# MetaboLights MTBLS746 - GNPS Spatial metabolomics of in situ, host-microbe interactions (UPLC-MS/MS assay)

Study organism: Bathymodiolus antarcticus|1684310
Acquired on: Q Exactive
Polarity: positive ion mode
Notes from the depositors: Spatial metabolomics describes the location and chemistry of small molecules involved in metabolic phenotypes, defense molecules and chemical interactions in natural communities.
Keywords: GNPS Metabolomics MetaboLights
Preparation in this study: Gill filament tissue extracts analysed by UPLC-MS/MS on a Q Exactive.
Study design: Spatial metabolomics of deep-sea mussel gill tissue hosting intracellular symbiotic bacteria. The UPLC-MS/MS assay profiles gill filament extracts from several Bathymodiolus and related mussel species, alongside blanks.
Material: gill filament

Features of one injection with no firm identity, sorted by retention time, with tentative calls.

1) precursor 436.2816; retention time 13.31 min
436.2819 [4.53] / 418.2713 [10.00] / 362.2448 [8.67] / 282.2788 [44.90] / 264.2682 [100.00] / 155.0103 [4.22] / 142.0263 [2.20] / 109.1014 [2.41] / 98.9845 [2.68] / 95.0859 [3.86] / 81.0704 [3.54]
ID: A weak lead: LPE O-16:2, C21H42NO6P, [M+H]+.
Peak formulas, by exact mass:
  155.0103 C3H8O5P+
  264.2682 C18H34N+
  282.2788 C18H36NO+
  418.2713 C21H41NO5P+ (H2O lost)
  436.2819 precursor

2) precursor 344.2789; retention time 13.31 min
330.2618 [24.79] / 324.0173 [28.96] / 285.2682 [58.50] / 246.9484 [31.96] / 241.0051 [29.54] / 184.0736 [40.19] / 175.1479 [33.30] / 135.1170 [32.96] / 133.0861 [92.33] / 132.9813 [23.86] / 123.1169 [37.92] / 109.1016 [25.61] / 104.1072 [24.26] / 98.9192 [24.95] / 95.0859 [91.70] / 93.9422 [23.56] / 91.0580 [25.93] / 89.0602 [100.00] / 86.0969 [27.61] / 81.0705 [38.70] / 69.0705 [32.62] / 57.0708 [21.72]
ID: Small ions: 135.1170 C10H15+, 133.0861 C6H13O3+, 123.1169 C9H15+, 109.1016 C8H13+, 104.1072 C5H14NO+, 95.0859 C7H11+, 89.0602 C4H9O2+, 86.0969 C5H12N+, 81.0705 C6H9+, 69.0705 C5H9+. Formula candidates: C19H38NO4+ (score 0.44, explains 60%).

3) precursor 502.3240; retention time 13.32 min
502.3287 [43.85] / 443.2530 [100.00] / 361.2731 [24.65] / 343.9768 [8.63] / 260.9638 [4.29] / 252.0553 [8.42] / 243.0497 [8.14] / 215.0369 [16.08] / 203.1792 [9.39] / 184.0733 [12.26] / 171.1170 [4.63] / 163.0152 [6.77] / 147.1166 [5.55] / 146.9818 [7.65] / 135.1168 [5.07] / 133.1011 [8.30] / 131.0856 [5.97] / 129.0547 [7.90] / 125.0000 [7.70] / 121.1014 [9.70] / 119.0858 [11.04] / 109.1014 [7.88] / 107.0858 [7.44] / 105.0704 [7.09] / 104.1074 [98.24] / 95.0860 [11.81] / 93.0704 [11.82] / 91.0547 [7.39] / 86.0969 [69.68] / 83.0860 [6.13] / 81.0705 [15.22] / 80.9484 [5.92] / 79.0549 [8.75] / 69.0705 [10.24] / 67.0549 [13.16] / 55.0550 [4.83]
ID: Likely formula C24H50NO6P ([M+Na]+, ion C24H50NNaO6P+). Class: Glycerophospholipids.
Peak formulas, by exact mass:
  55.0550 C4H7+
  67.0549 C5H7+
  69.0705 C5H9+
  79.0549 C6H7+
  81.0705 C6H9+
  83.0860 C6H11+
  86.0969 C5H12N+
  91.0547 C7H7+
  93.0704 C7H9+
  95.0860 C7H11+
  104.1074 C5H14NO+
  105.0704 C8H9+
  107.0858 C8H11+
  109.1014 C8H13+
  119.0858 C9H11+
  121.1014 C9H13+
  129.0547 C6H9O3+
  131.0856 C10H11+
  133.1011 C10H13+
  135.1168 C10H15+
  146.9818 C2H5NaO4P+
  147.1166 C11H15+
  171.1170 C13H15+
  203.1792 C15H23+
  443.2530 C21H41NaO6P+ (C3H9N lost)
  502.3287 precursor
